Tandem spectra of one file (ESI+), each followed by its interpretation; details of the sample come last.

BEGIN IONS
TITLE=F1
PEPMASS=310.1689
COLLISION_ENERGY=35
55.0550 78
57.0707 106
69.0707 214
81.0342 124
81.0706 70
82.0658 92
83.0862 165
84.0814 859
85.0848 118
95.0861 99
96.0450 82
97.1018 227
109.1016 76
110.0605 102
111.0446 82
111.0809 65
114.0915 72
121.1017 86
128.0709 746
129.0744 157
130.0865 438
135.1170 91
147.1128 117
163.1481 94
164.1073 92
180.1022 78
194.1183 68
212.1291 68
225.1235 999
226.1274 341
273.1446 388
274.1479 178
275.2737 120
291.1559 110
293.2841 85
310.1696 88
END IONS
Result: Likely fructosyl-lysine, NC(CCCCNCC(=O)C(O)C(O)C(O)CO)C(=O)O (C12H24N2O7, [M+H]+). Class: Carboxylic acids and derivatives. What was isolated is the M+1 isotope of that ion. (p = 0.72) The spectrum may be mixed. Elutes at 794 s.

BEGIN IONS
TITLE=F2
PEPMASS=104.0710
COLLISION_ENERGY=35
58.0660 71 C3H8N+ (loss of CH2O2)
60.0816 999 C3H10N+ (loss of CO2)
86.0607 40
87.0447 55 C4H7O2+ (loss of NH3)
104.0711 27 C4H10NO2+ precursor
END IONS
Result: Ion C4H10NO2+, likely [M+H]+ of C4H9NO2; structure open. (p = 0.73) The spectrum may be mixed. Elutes at 800 s.

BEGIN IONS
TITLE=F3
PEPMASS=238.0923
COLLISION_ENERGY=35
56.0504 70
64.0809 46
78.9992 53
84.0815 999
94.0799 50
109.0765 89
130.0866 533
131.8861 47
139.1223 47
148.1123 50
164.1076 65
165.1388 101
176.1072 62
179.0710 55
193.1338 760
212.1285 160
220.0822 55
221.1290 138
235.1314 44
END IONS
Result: Small ions: 130.0866 C6H12NO2+, 109.0765 C6H9N2+, 84.0815 C5H10N+. No formula scored well. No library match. Elutes at 795 s.

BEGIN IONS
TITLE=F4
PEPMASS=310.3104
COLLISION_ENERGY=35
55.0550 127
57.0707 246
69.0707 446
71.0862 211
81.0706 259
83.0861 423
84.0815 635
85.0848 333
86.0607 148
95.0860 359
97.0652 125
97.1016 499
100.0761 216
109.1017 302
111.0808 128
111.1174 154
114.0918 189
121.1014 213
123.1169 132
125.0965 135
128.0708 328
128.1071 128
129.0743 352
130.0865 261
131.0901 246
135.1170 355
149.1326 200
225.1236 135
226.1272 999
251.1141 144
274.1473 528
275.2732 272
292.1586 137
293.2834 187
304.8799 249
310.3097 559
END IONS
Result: Precursor loses H2O + NH3 to 275.2732. Small ions: 128.1071 C7H14NO+, 125.0965 C8H13O+, 123.1169 C9H15+, 114.0918 C6H12NO+, 111.1174 C8H15+, 111.0808 C7H11O+, 109.1017 C8H13+, 100.0761 C5H10NO+, 97.1016 C7H13+, 97.0652 C6H9O+, 95.0860 C7H11+, 86.0607 C4H8NO+, 84.0815 C5H10N+, 83.0861 C6H11+, 81.0706 C6H9+, 71.0862 C5H11+. No formula scored well. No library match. Elutes at 800 s.

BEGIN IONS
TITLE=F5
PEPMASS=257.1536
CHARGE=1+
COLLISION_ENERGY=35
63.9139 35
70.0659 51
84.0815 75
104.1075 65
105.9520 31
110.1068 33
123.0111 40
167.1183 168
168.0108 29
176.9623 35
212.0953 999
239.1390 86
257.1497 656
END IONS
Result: Precursor loses C2H7N to 212.0953. Small ions: 104.1075 C5H14NO+, 84.0815 C5H10N+, 70.0659 C4H8N+. No formula scored well. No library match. Elutes at 801 s.

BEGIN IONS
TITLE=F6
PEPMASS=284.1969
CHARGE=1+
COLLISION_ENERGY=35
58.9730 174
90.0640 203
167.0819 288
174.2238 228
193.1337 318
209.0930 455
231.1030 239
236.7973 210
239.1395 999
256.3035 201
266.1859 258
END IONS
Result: Precursor loses C2H7N to 239.1395, C3H9NO2 to 193.1337. Formula candidates: C14H26N3O3+, score 0.75. If right, neutral C14H25N3O3, [M+H]+. If C14H26N3O3+: fragment formulas: 239.1395 C12H19N2O3+, 193.1337 C11H17N2O+, 167.0819 C8H11N2O2+. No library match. Elutes at 794 s.

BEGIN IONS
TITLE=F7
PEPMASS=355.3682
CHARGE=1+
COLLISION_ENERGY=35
55.0551 186 C4H7+
57.0707 459 C4H9+
64.0698 188
64.0755 197
69.0707 454 C5H9+
71.0864 199 C5H11+
73.0476 163
76.1050 146
81.0707 372 C6H9+
83.0863 735 C6H11+
85.1020 226 C6H13+
91.0580 259
93.0704 190 C7H9+
95.0862 559 C7H11+
97.0655 262 C6H9O+
97.1017 754 C7H13+
100.0763 218 C5H10NO+
107.0862 163 C8H11+
109.1017 421 C8H13+
111.0811 253 C7H11O+
111.1173 260 C8H15+
111.8513 148
114.0920 234 C6H12NO+
123.1174 215 C9H15+
128.1078 179 C7H14NO+
135.1173 391 C10H15+
137.8720 159
139.1123 237 C9H15O+
149.0560 170
160.1631 149
163.1481 190 C12H19+
202.9536 595
303.3055 622
304.8626 511
321.3159 610
338.3425 999 C22H44NO+ (loss of NH3)
END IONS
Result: Ion C22H47N2O+, likely [M+NH4]+ of C22H43NO; structure open. (p = 0.80). Elutes at 798 s.

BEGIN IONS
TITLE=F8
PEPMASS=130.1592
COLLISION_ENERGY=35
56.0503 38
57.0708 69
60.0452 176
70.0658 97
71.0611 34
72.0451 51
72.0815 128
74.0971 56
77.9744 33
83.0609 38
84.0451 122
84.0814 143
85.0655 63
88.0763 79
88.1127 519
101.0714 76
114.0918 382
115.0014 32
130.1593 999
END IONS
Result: The ion is C8H20N+. Elutes at 794 s.

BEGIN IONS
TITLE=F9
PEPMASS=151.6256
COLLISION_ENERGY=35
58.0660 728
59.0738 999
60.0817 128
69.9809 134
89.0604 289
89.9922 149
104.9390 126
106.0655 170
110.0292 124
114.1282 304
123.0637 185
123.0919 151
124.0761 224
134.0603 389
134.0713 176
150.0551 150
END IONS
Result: No formula scored well. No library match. The spectrum may be mixed. Elutes at 803 s.

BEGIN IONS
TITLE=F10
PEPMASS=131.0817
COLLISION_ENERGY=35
55.0546 23 C4H7+ (loss of CH4N2O2)
56.0503 52 C3H6N+ (loss of C2H5NO2)
60.0452 286 C2H6NO+ (loss of C3H5NO)
71.0612 63 C3H7N2+ (loss of C2H4O2)
72.0688 26
72.0815 183 C4H10N+ (loss of CHNO2)
74.0971 26
83.0611 68 C4H7N2+ (loss of CH4O2)
84.0450 93 C4H6NO+ (loss of CH5NO)
84.0813 33
86.0969 20
88.1128 160
89.1161 21
89.9754 22
95.0907 21
101.0714 86 C4H9N2O+ (loss of CH2O)
114.0918 431
120.8863 19
131.0818 999 C5H11N2O2+ precursor
END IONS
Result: Ion C5H11N2O2+, likely [M+H]+ of C5H10N2O2; structure open. (p = 0.76) The spectrum may be mixed. Elutes at 792 s.

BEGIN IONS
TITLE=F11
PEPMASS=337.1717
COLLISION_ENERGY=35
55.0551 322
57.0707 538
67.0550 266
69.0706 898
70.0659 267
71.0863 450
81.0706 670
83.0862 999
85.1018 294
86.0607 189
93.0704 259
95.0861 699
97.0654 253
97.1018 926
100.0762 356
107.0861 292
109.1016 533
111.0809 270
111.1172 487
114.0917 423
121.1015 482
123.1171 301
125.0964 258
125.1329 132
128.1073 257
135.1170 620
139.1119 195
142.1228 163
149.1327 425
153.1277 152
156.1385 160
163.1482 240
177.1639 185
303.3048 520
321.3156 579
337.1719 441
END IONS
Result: Formula candidates: C12H25N4O7+, score 0.53. If right, neutral C12H24N4O7, [M+H]+. If C12H25N4O7+: fragment formulas: 156.1385 C9H18NO+, 153.1277 C10H17O+, 142.1228 C8H16NO+, 139.1119 C9H15O+, 135.1170 C10H15+, 128.1073 C7H14NO+, 125.1329 C9H17+, 125.0964 C8H13O+, 123.1171 C9H15+, 121.1015 C9H13+, 114.0917 C6H12NO+, 111.1172 C8H15+, 111.0809 C7H11O+, 109.1016 C8H13+, 107.0861 C8H11+, 100.0762 C5H10NO+, 97.1018 C7H13+, 97.0654 C6H9O+, 95.0861 C7H11+, 93.0704 C7H9+, 86.0607 C4H8NO+, 85.1018 C6H13+, 83.0862 C6H11+, 81.0706 C6H9+, 71.0863 C5H11+, 70.0659 C4H8N+, 69.0706 C5H9+, 67.0550 C5H7+, 57.0707 C4H9+, 55.0551 C4H7+. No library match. Elutes at 800 s.

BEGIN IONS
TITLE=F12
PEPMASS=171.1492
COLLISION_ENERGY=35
72.0451 181 C3H6NO+ (loss of C6H13N)
83.0863 32
89.0716 257 C3H9N2O+ (loss of C6H10)
114.0917 31
125.1076 999 C7H13N2+ (loss of C2H6O)
126.0916 38
126.1109 35
142.0863 34
154.0864 72
155.1178 39
171.1494 517 C9H19N2O+ precursor
END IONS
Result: Ion C9H19N2O+, likely [M+H]+ of C9H18N2O; structure open. (p = 0.80) The spectrum may be mixed. Elutes at 797 s.

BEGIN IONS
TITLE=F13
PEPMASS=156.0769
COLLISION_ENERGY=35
72.0814 23
83.0611 40 C4H7N2+ (loss of C2H3NO2)
95.0609 74 C5H7N2+ (loss of CH3NO2)
110.0136 22
110.0717 999 C5H8N3+ (loss of CH2O2)
111.0750 24
113.1080 29
138.0557 26
156.0769 232 C6H10N3O2+ precursor
END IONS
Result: Tentatively histidine, NC(Cc1c[nH]cn1)C(=O)O (C6H9N3O2, [M+H]+). Class: Carboxylic acids and derivatives. (p = 0.56). Elutes at 793 s.
Structure candidates for C6H9N3O2 [M+H]+, most likely first: histidine, NC(Cc1c[nH]cn1)C(=O)O (56%); other (44%)

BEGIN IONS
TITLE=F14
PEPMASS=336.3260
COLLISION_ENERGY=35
55.0551 293 C4H7+
57.0707 196 C4H9+
67.0550 424 C5H7+
69.0707 716 C5H9+
70.0659 508 C4H8N+
81.0706 785 C6H9+
83.0861 650 C6H11+
95.0861 999 C7H11+
97.0653 148 C6H9O+
97.1016 529 C7H13+
100.0762 222 C5H10NO+
107.0856 189 C8H11+
109.1019 567 C8H13+
111.1174 185 C8H15+
112.0874 217
114.0918 173 C6H12NO+
114.1030 212
121.1014 342 C9H13+
123.1172 374 C9H15+
128.0711 150
130.0977 148
133.1013 240 C10H13+
135.1171 364 C10H15+
137.1325 193 C10H17+
147.1171 162 C11H15+
149.1329 165 C11H17+
158.0927 221
173.1397 198
175.1190 329
175.1486 236 C13H19+
242.1023 152
257.1605 319
301.2892 368 C22H37+ (loss of H2O + NH3)
319.1606 161
319.3000 832 C22H39O+ (loss of NH3)
336.3264 154 C22H42NO+ precursor
END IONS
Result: Ion C22H42NO+, likely [M+H]+ of C22H41NO; structure open. (p = 0.82). Elutes at 795 s.

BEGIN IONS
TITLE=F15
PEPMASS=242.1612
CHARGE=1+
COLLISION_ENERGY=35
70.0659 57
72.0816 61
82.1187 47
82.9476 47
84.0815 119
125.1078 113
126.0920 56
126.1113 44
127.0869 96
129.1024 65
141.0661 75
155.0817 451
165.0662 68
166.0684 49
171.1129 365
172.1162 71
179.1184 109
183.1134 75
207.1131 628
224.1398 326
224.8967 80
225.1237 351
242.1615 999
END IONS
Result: Small ions: 155.0817 C7H11N2O2+, 141.0661 C6H9N2O2+, 129.1024 C6H13N2O+, 127.0869 C6H11N2O+, 125.1078 C7H13N2+. No formula scored well. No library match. Elutes at 791 s.

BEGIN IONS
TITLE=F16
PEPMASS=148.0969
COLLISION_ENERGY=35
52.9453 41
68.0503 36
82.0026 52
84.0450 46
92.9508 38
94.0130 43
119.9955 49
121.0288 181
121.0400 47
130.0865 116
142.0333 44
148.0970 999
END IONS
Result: The ion is C6H14NO3+. Elutes at 790 s.

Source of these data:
Species: Bacteroides fragilis
Mass spectrometer: Thermo Q-Exactive HF
Material: microbial cells
Strain: ATCC 25285
Treatment: 13C-labelled inulin tracer
Method: HILIC-HRMS
Time: 24 h
Dataset: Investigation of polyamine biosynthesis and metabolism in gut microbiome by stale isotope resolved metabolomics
